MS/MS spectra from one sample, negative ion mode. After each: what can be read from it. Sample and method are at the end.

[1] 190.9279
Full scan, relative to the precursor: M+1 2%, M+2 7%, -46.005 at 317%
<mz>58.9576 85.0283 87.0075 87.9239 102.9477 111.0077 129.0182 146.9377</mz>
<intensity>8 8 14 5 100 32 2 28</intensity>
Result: Likely inorganic or metal-containing ion. (p = 0.80). RT = 0.8 min Energy setting: 30.

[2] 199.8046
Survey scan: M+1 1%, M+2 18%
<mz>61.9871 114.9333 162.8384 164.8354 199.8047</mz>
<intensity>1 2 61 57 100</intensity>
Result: Likely inorganic or metal-containing ion. This scan alone may not settle the call. (p = 0.77). RT = 0.8 min Energy setting: 30.

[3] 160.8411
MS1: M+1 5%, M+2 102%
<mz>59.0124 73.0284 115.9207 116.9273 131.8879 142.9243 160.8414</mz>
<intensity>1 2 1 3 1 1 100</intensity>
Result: Likely inorganic or metal-containing ion. This scan alone may not settle the call. (p = 0.78). RT = 0.8 min Energy setting: 30.

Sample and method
Species: Arabidopsis thaliana
Mass spectrometer: Thermo Q Exactive HF hybrid Orbitrap
Material: plant tissue
Method: HILIC amide, negative mode
Project: Arabidopsis Nit1 knockout metabolomics
Accession: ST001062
